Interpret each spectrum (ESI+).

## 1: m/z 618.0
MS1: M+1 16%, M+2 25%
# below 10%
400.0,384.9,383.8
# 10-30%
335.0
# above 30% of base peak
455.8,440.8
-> Reads as inorganic or metal-containing ion. Retention time: 29.8 min. Energy setting: 35.

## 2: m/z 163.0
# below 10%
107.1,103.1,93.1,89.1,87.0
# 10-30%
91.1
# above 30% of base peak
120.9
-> Reads as inorganic or metal-containing ion. A better scan would help confirm this. Retention time: 30.1 min. Energy setting: 35.

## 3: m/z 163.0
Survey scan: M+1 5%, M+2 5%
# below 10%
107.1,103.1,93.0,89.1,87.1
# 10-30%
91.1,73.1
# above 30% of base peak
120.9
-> Reads as inorganic or metal-containing ion. Retention time: 29.9 min. Energy setting: 35.

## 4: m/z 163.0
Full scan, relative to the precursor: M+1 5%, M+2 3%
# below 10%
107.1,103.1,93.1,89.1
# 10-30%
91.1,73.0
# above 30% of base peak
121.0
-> Reads as inorganic or metal-containing ion. A better scan would help confirm this. Retention time: 29.9 min. Energy setting: 35.

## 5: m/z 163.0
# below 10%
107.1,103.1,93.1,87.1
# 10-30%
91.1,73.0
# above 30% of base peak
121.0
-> Reads as inorganic or metal-containing ion. A better scan would help confirm this. Retention time: 30.0 min. Energy setting: 35.

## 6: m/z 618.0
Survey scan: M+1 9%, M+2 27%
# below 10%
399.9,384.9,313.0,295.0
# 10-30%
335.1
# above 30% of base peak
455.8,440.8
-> Reads as inorganic or metal-containing ion. Retention time: 29.9 min. Energy setting: 35.

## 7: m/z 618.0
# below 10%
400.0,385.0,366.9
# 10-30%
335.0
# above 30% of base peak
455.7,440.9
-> Reads as inorganic or metal-containing ion. Retention time: 29.9 min. Energy setting: 35.

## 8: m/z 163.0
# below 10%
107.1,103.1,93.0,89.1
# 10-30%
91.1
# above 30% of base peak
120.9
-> Reads as inorganic or metal-containing ion. A better scan would help confirm this. Retention time: 30.0 min. Energy setting: 35.

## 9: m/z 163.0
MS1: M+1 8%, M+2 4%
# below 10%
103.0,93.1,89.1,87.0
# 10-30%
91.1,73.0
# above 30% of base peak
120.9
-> Reads as inorganic or metal-containing ion. A better scan would help confirm this. Retention time: 30.0 min. Energy setting: 35.

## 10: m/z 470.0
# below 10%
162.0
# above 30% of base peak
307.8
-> Reads as inorganic or metal-containing ion. The spectrum may be mixed. Retention time: 29.9 min. Energy setting: 35.

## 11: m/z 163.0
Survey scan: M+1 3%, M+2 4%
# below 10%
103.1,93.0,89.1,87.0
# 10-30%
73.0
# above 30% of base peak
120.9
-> Reads as inorganic or metal-containing ion. A better scan would help confirm this. Retention time: 29.9 min. Energy setting: 35.

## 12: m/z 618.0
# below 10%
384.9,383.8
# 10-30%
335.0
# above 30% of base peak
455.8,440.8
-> Reads as inorganic or metal-containing ion. A better scan would help confirm this. Retention time: 30.0 min. Energy setting: 35.

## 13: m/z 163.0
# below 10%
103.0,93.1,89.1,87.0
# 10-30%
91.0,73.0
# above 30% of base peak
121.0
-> Reads as inorganic or metal-containing ion. A better scan would help confirm this. Retention time: 29.8 min. Energy setting: 35.

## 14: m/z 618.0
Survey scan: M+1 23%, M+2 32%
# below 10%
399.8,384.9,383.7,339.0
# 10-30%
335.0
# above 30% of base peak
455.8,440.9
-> Reads as inorganic or metal-containing ion. Retention time: 29.9 min. Energy setting: 35.

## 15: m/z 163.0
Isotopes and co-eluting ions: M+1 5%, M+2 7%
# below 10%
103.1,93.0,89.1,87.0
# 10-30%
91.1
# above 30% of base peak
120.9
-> Reads as inorganic or metal-containing ion. A better scan would help confirm this. Retention time: 29.8 min. Energy setting: 35.

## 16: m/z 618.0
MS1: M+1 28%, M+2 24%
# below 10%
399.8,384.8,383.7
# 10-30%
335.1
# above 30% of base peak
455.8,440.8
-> Reads as inorganic or metal-containing ion. Retention time: 29.8 min. Energy setting: 35.

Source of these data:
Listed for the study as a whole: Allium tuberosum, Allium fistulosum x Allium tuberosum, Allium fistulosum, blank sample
MS platform: LTQ-FT (Thermo Fisher Scientific)
Sample: cultivar: Nakamidori; organism: Allium fistulosum x Allium tuberosum; tissue: leaf
Title: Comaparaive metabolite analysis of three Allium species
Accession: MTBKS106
